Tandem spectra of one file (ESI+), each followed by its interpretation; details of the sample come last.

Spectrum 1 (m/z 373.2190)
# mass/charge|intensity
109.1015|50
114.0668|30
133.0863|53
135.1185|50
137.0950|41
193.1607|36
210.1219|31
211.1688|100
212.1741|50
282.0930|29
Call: Low-mass fragments fit 133.0863 C6H13O3+, 109.1015 C8H13+. No confident formula. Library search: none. Observed at 3.2 min.

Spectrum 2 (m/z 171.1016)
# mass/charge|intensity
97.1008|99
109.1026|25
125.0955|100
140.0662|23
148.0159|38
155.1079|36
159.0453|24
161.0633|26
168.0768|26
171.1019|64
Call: The ion is C9H15O3+. A better scan would help confirm this. Observed at 3.2 min.

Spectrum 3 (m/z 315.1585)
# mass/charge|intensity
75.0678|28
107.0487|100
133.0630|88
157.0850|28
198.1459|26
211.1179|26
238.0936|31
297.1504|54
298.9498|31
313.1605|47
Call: No confident formula. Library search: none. Observed at 3.3 min.

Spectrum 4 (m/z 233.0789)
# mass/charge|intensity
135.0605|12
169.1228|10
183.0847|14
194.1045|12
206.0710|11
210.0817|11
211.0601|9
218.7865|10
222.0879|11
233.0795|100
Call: No confident formula. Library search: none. Observed at 3.3 min.

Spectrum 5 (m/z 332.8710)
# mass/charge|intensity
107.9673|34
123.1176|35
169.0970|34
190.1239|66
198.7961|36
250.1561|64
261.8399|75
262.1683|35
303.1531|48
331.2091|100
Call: Low-mass fragments fit 123.1176 C9H15+. No confident formula. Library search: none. Observed at 3.4 min.

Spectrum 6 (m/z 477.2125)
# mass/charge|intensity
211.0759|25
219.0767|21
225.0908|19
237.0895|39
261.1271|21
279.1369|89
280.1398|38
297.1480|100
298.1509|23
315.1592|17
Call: No confident formula. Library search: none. Observed at 3.4 min.

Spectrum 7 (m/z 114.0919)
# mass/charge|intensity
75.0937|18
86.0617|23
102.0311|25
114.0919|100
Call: Tentative composition C6H12NO+. A better scan would help confirm this. Observed at 3.5 min.

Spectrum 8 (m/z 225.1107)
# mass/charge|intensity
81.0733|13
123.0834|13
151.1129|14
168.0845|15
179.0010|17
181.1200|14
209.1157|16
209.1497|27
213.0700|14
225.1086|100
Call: Neutral losses: CO2 to 181.1200. No confident formula. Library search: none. Observed at 3.7 min.

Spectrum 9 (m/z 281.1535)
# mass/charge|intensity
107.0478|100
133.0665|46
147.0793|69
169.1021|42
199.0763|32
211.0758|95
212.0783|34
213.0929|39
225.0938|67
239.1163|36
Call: Low-mass fragments fit 169.1021 C13H13+. No confident formula. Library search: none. Observed at 3.7 min.

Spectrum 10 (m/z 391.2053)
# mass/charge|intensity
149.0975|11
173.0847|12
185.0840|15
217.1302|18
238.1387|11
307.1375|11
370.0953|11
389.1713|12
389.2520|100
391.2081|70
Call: No confident formula. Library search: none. Observed at 3.8 min.

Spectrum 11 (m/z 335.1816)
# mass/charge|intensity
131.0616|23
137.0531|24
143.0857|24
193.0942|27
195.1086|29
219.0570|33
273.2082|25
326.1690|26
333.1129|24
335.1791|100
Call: Tentative composition C18H27N2O2S+. Some main peaks are unassigned, so the spectrum may be mixed. Observed at 3.9 min.

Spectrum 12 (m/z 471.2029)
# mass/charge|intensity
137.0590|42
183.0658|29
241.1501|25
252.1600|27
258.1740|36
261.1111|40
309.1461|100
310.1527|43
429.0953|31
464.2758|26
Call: Neutral losses: C6H10O5 to 309.1461. No confident formula. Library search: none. Observed at 4.1 min.

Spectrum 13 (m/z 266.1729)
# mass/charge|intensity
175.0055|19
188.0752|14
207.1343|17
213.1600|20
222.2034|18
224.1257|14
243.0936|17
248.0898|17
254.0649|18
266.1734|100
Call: Tentative composition C13H25NNaO3+. This ion alone may not settle the call. Observed at 4.2 min.

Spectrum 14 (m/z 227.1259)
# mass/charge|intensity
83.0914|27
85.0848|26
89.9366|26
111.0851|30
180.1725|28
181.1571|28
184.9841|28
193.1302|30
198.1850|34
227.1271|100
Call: No confident formula. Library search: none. Observed at 4.2 min.

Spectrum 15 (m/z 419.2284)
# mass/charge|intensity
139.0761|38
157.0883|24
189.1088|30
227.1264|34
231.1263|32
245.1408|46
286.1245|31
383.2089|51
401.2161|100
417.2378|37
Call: Neutral losses: H2O to 401.2161. No confident formula. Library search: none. Observed at 4.2 min.

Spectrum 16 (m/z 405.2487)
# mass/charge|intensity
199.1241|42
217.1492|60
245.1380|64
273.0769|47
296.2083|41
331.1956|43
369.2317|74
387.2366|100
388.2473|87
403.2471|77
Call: Tentative composition C21H35F2O5+. A better scan would help confirm this. Some main peaks are unassigned, so the spectrum may be mixed. Observed at 4.3 min.

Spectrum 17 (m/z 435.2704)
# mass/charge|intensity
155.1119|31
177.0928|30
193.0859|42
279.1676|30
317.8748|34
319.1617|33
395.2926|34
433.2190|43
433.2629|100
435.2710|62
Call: No confident formula. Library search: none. Observed at 4.3 min.

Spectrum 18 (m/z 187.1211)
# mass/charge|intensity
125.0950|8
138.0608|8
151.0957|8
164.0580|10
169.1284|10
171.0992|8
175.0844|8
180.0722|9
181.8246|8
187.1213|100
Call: Tentative composition C10H16N2Na+. This ion alone may not settle the call. Observed at 4.4 min.

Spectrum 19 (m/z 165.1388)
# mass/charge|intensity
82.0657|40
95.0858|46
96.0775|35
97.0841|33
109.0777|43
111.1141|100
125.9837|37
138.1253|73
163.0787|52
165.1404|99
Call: Neutral losses: HCN to 138.1253. Low-mass fragments fit 95.0858 C7H11+, 82.0657 C5H8N+. No confident formula. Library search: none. Observed at 4.4 min.

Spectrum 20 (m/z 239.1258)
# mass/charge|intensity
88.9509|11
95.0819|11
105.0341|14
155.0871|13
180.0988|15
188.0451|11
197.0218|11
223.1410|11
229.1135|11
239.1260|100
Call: Tentative composition C11H20NaO4+. This ion alone may not settle the call. Observed at 4.4 min.

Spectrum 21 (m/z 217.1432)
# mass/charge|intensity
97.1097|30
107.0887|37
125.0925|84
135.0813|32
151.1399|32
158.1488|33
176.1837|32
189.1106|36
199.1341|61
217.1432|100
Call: Neutral losses: C2H4 to 189.1106. No confident formula. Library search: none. Observed at 4.5 min.

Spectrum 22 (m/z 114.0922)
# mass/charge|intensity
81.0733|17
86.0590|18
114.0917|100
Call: Ion C6H12NO+, likely [M+H]+ of C6H11NO; structure open. A better scan would help confirm this. (p = 0.85). Observed at 4.5 min.
Assigned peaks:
- 86.0590 = C4H8NO+ loss of C2H4
- 114.0917 = C6H12NO+ precursor
Candidates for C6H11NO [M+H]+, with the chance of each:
- 0.22 1-Ethyl-2-pyrrolidinone, CCN1CCCC1=O
- 0.78 something else

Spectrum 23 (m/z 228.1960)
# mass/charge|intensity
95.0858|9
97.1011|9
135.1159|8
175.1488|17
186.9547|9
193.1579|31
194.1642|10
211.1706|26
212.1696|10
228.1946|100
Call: The ion is C13H26NO2+. A better scan would help confirm this. Observed at 4.5 min.

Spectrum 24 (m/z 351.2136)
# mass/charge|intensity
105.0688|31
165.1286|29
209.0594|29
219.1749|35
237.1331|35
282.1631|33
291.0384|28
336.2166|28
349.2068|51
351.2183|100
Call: No confident formula. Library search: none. Observed at 4.6 min.

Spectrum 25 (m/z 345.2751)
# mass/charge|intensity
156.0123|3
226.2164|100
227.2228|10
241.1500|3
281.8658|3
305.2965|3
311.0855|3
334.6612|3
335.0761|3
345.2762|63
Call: Tentative composition C18H37N2O4+. A better scan would help confirm this. (p = 0.62). Observed at 4.6 min.
Assigned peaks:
- 226.2164 = C14H28NO+
- 345.2762 = C18H37N2O4+ precursor
Candidates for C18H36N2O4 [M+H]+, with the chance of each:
- 0.27 CCCCCCCCCCCC(=O)NCCN(CCO)CC(=O)O
- 0.73 something else

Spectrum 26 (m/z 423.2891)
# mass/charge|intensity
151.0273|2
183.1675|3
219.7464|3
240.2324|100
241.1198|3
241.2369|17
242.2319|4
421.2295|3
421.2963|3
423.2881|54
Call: Formula candidates: C23H39N2O5+ (score 0.12, explains 42%). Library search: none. Observed at 4.6 min.

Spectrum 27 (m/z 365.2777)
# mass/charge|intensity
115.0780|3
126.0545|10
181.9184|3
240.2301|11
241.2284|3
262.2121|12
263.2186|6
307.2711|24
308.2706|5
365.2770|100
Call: [M+Na]+ of C19H38N2O3; a weak lead is Lauramidopropyl betaine, CCCCCCCCCCCC(=O)NCCC[N+](C)(C)CC(=O)[O-] or something close to it. A better scan would help confirm this. (p = 0.57). Observed at 4.7 min.
Assigned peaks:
- 126.0545 = C6H8NO2+
- 241.2284 = C14H29N2O+
- 307.2711 = C17H36N2NaO+ loss of C2H2O2
- 365.2770 = C19H38N2NaO3+ precursor
Candidates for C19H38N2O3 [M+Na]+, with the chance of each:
- 0.57 Lauramidopropyl betaine, CCCCCCCCCCCC(=O)NCCC[N+](C)(C)CC(=O)[O-]
- 0.43 something else

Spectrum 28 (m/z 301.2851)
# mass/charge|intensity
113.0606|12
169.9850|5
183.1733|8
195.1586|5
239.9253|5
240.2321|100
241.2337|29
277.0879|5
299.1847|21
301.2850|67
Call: Ion C17H37N2O2+, likely [M+H]+ of C17H36N2O2; structure open. A better scan would help confirm this. (p = 0.82). Observed at 4.8 min.
Assigned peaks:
- 113.0606 = C6H9O2+
- 183.1733 = C12H23O+
- 240.2321 = C15H30NO+ loss of C2H7NO
- 301.2850 = C17H37N2O2+ precursor
Candidates, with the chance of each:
- 0.24 lauramidopropyl dimethylamine oxide, CCCCCCCCCCCC(=O)NCCC[N+](C)(C)[O-] as [M+H]+
- 0.05 N-[3-(2-hydroxyethylamino)propyl]dodecanamide, CCCCCCCCCCCC(=O)NCCCNCCO as [M+H]+
- 0.05 3-(dodecanoylamino)propyl-hydroxy-dimethylazanium, CCCCCCCCCCCC(=O)NCCC[N+](C)(C)O as [M]+
- 0.04 N-[2-(2-hydroxyethylamino)ethyl]tridecanamide, CCCCCCCCCCCCC(=O)NCCNCCO as [M+H]+
- 0.04 N-[3-(2-aminoethoxy)propyl]dodecanamide, CCCCCCCCCCCC(=O)NCCCOCCN as [M+H]+
- 0.58 something else

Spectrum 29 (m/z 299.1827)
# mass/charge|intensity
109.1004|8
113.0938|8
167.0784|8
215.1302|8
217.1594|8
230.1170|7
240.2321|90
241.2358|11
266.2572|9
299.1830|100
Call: Low-mass fragments fit 109.1004 C8H13+. No confident formula. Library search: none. Observed at 4.8 min.

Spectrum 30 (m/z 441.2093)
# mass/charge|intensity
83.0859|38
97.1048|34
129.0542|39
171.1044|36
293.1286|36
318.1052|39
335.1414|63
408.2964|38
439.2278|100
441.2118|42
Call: Low-mass fragments fit 83.0859 C6H11+. No confident formula. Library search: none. Observed at 4.8 min.

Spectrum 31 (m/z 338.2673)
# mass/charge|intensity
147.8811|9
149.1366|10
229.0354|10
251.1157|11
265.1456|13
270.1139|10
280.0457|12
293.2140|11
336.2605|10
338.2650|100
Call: Tentative composition C18H37NNaO3+. This ion alone may not settle the call. Observed at 4.9 min.

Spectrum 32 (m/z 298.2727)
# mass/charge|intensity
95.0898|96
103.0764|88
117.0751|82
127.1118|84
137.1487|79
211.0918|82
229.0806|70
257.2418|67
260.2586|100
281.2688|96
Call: No confident formula. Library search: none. Observed at 4.9 min.

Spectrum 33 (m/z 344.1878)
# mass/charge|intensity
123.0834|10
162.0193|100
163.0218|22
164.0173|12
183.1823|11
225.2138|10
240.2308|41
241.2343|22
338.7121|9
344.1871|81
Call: [M+Na]+ of C15H31NO4S; a weak lead is 2-[dodecanoyl(methyl)amino]ethanesulfonic acid, CCCCCCCCCCCC(=O)N(C)CCS(=O)(=O)O or something close to it. A better scan would help confirm this. (p = 0.66). Observed at 4.9 min.
Assigned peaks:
- 240.2308 = C15H30NO+
- 344.1871 = C15H31NNaO4S+ precursor
Candidates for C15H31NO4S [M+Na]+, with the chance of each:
- 0.66 2-[dodecanoyl(methyl)amino]ethanesulfonic acid, CCCCCCCCCCCC(=O)N(C)CCS(=O)(=O)O
- 0.34 something else

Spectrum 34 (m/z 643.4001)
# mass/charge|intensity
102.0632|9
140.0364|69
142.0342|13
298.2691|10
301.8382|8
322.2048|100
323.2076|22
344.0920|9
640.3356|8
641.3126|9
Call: Possibly a dimer of the ion at 322.2048. No confident formula. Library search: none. Observed at 4.9 min.

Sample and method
Source: Homo sapiens
Acquired on: maXis
Study design: Skin molecules were sampled by swabbing the hands of volunteers and their mobile phones to test whether traces of a person can be detected on objects. Runs cover several hand samples per volunteer plus one phone sample.
Extract: ethanol-water (1:1)
Method: C18 reverse phase, ESI positive, maXis
Clinical group: healthy
Material: hand skin swab
Data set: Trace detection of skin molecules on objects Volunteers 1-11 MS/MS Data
Keywords: proteomics
